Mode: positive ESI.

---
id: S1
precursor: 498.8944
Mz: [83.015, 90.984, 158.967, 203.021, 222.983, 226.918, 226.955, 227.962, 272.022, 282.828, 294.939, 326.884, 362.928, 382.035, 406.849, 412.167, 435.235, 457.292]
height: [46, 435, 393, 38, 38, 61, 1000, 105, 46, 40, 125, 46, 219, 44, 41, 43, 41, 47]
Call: Likely inorganic or metal-containing ion. tR 600 s.

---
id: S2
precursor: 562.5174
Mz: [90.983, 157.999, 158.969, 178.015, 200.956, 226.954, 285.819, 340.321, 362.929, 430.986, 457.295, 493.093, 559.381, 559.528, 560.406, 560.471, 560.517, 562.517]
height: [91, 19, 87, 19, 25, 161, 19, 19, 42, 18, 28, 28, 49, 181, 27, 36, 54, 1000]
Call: Best ion formula, uncertain: C36H68NO3+. This scan alone may not settle the call. tR 602 s.

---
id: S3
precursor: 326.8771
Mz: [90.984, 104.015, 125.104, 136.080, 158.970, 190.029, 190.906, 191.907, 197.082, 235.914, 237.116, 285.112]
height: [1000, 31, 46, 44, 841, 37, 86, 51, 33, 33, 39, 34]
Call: Likely inorganic or metal-containing ion. This scan alone may not settle the call. tR 599 s.

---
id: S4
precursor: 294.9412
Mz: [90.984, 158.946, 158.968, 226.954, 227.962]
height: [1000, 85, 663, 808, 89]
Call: Likely inorganic or metal-containing ion. tR 597 s.

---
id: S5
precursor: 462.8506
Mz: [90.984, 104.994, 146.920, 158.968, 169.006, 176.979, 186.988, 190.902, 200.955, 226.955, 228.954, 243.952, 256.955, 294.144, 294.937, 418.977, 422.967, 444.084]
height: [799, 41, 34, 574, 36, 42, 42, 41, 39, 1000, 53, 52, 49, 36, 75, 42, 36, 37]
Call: Reads as salt cluster ion (C4H8O10Cl2Na6K+). This scan alone may not settle the call. tR 597 s.

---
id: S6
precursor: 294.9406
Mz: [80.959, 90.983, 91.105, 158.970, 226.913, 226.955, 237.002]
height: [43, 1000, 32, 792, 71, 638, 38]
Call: Likely inorganic or metal-containing ion. tR 599 s.

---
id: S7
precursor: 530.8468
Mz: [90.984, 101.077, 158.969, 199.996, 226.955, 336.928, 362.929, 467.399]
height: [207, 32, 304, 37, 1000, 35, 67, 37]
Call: Likely inorganic or metal-containing ion. tR 597 s.

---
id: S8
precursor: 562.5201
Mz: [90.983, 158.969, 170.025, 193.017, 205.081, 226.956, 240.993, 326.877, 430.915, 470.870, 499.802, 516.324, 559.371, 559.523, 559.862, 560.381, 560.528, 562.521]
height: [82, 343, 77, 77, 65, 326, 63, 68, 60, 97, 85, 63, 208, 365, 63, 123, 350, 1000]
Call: Best ion formula, uncertain: C36H68NO3+. This scan alone may not settle the call. Much of the strong signal is not assigned to this ion. tR 600 s.

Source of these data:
Source: Homo sapiens
MS platform: impact
Preparation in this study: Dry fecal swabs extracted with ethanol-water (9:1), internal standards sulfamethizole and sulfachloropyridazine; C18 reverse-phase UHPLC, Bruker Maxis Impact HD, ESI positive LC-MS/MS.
Extract: ethanol-water (9:1)
Time: day 0
Clinical group: healthy
Material: feces
Method: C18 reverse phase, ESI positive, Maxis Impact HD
Project: Malawi Legume Study
Repository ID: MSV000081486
